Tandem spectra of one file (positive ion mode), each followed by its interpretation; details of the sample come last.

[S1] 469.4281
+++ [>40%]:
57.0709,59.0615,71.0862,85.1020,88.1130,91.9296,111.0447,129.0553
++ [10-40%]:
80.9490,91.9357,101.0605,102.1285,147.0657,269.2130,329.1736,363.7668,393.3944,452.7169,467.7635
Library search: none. No formula scored well. By mass alone: 102.1285 C6H16N+, 88.1130 C5H14N+, 85.1020 C6H13+, 71.0862 C5H11+, 59.0615 C2H7N2+, 57.0709 C4H9+. Observed at 1135 s.

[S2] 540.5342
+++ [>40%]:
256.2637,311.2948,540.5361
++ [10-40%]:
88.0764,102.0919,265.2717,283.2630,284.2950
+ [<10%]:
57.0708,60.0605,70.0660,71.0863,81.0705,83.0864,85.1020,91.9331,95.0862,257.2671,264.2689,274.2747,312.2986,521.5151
Best ion formula, uncertain: C34H70NO3+. This scan alone may not settle the call. (p = 0.89). Observed at 785 s.
Peaks: 540.5361: C34H70NO3+ precursor | 311.2948: C20H39O2+ | 284.2950: C18H38NO+ | 283.2630: C18H35O2+ | 274.2747: C16H36NO2+ | 264.2689: C18H34N+ | 256.2637: C16H34NO+ | 102.0919: C5H12NO+ | 95.0862: C7H11+ | 88.0764: C4H10NO+ | 85.1020: C6H13+ | 83.0864: C6H11+ | 71.0863: C5H11+ | 70.0660: C4H8N+ | 57.0708: C4H9+

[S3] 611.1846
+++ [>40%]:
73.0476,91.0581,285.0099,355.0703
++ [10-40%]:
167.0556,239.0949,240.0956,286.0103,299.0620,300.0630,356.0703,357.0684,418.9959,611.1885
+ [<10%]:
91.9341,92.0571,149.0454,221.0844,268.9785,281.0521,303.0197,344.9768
Likely siloxane background ion. (p = 0.95). Observed at 774 s.

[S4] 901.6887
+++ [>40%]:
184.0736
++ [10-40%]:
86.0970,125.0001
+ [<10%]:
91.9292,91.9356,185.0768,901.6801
Best ion formula, uncertain: C54H95NO7P+. The selected precursor is its M+1 isotope peak. (p = 0.87). Observed at 821 s.

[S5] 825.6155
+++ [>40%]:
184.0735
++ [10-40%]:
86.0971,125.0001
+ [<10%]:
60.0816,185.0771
Best ion formula, uncertain: C47H87NO8P+. Observed at 804 s.

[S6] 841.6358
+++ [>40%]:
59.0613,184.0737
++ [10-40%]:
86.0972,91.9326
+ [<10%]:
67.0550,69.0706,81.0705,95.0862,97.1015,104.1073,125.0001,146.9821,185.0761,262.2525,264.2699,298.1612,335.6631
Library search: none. No formula scored well. By mass alone: 86.0972 C5H12N+, 59.0613 C2H7N2+. Observed at 980 s.

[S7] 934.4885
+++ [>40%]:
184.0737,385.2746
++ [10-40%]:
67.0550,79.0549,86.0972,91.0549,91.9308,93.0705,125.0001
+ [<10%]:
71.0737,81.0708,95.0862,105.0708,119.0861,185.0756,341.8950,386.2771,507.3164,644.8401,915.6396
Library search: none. No formula scored well. By mass alone: 119.0861 C9H11+, 105.0708 C8H9+, 95.0862 C7H11+, 93.0705 C7H9+, 91.0549 C7H7+, 86.0972 C5H12N+, 81.0708 C6H9+, 79.0549 C6H7+, 67.0550 C5H7+. Observed at 799 s.

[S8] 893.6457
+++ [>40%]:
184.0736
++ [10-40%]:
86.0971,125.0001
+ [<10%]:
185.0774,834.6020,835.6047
Best ion formula, uncertain: C51H91NO9P+. Observed at 748 s.

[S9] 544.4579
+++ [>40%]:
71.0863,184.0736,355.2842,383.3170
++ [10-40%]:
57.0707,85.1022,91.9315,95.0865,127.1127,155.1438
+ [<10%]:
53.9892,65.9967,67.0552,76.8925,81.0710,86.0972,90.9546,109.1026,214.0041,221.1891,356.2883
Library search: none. No formula scored well. By mass alone: 109.1026 C8H13+, 95.0865 C7H11+, 85.1022 C6H13+, 81.0710 C6H9+, 71.0863 C5H11+, 67.0552 C5H7+, 57.0707 C4H9+. Observed at 770 s.

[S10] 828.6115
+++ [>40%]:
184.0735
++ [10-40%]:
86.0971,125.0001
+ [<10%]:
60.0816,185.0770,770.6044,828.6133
Best ion formula, uncertain: C46H87NO9P+. Another ion of the same compound would help confirm this. (p = 0.52). Observed at 780 s.
Peaks: 828.6133: C46H87NO9P+ precursor | 125.0001: C2H6O4P+ | 86.0971: C5H12N+

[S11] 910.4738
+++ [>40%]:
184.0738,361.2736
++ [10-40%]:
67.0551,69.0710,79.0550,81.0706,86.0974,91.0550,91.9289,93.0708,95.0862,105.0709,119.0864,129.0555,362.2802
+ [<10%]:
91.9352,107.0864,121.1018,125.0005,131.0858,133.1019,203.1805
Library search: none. No formula scored well. By mass alone: 133.1019 C10H13+, 131.0858 C10H11+, 121.1018 C9H13+, 119.0864 C9H11+, 105.0709 C8H9+, 95.0862 C7H11+, 93.0708 C7H9+, 91.0550 C7H7+, 86.0974 C5H12N+, 81.0706 C6H9+, 79.0550 C6H7+, 69.0710 C5H9+, 67.0551 C5H7+. Observed at 807 s.

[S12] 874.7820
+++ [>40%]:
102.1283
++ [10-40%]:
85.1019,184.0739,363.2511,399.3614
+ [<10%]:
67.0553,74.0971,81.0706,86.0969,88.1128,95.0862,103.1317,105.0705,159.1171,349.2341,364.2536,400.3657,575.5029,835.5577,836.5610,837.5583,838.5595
Best ion formula, uncertain: C55H104NO6+. Likely class: Glycerolipids. This scan alone may not settle the call. (p = 0.87). Observed at 930 s.
Peaks: 399.3614: C28H47O+ | 159.1171: C12H15+ | 95.0862: C7H11+ | 85.1019: C6H13+ | 81.0706: C6H9+ | 67.0553: C5H7+

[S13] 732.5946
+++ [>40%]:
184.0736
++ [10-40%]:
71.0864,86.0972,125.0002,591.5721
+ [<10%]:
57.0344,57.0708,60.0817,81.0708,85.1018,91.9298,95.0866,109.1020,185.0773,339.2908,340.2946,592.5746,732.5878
Best ion formula, uncertain: C41H83NO7P+. This scan alone may not settle the call. (p = 0.81). Observed at 845 s.
Peaks: 732.5878: C41H83NO7P+ precursor | 591.5721: C39H75O3+ | 125.0002: C2H6O4P+ | 86.0972: C5H12N+ | 85.1018: C6H13+ | 71.0864: C5H11+ | 60.0817: C3H10N+ | 57.0708: C4H9+ | 57.0344: C3H5O+

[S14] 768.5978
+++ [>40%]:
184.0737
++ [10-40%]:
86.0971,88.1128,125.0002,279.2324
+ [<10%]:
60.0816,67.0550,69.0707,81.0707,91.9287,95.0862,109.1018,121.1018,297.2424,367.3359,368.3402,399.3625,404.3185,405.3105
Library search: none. No formula scored well. By mass alone: 95.0862 C7H11+, 88.1128 C5H14N+, 86.0971 C5H12N+, 81.0707 C6H9+. Observed at 869 s.

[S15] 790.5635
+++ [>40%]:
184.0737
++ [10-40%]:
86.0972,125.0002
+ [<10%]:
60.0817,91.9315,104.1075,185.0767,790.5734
A weak lead: PC 34:2;O2, C42H80NO10P, [M+H]+. (p = 0.63). Observed at 733 s.
Peaks: 125.0002: C2H6O4P+ | 86.0972: C5H12N+

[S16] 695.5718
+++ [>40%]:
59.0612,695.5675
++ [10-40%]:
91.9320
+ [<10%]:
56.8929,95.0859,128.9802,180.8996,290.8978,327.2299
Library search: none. No formula scored well. By mass alone: 95.0859 C7H11+, 59.0612 C2H7N2+. Observed at 1046 s.

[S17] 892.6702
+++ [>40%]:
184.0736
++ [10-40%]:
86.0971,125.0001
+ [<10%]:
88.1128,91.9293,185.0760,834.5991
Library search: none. No formula scored well. By mass alone: 88.1128 C5H14N+, 86.0971 C5H12N+. Observed at 846 s.

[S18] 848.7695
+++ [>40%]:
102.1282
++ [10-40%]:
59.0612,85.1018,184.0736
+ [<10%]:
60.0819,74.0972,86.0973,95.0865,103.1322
The ion is C53H102NO6+. Likely class: Glycerolipids. This scan alone may not settle the call. (p = 0.93). Observed at 928 s.
Peaks: 85.1018: C6H13+

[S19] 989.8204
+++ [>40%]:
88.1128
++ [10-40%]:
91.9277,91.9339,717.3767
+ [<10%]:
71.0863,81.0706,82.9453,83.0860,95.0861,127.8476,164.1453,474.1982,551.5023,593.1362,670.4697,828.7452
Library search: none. No formula scored well. By mass alone: 95.0861 C7H11+, 88.1128 C5H14N+, 81.0706 C6H9+, 71.0863 C5H11+. Observed at 963 s.

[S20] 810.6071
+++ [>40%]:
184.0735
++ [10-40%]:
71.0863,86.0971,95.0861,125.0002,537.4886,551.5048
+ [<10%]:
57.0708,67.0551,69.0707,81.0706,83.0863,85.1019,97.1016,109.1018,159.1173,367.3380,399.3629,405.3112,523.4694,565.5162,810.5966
Best ion formula, uncertain: C46H85NO8P+. This scan alone may not settle the call. (p = 0.74). Observed at 996 s.
Peaks: 810.5966: C46H85NO8P+ precursor | 551.5048: C35H67O4+ | 537.4886: C34H65O4+ | 399.3629: C28H47O+ | 159.1173: C12H15+ | 125.0002: C2H6O4P+ | 109.1018: C8H13+ | 97.1016: C7H13+ | 95.0861: C7H11+ | 86.0971: C5H12N+ | 85.1019: C6H13+ | 83.0863: C6H11+ | 81.0706: C6H9+ | 71.0863: C5H11+ | 69.0707: C5H9+ | 67.0551: C5H7+ | 57.0708: C4H9+

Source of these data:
Species: Homo sapiens
Mass spectrometer: Q-Exactive
Study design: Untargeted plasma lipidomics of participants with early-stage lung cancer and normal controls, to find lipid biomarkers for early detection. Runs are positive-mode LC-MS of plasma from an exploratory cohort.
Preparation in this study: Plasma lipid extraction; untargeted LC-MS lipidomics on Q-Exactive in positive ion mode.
Method: positive mode LC-MS, Q-Exactive
Material: plasma
Clinical group: early-stage lung cancer
Title: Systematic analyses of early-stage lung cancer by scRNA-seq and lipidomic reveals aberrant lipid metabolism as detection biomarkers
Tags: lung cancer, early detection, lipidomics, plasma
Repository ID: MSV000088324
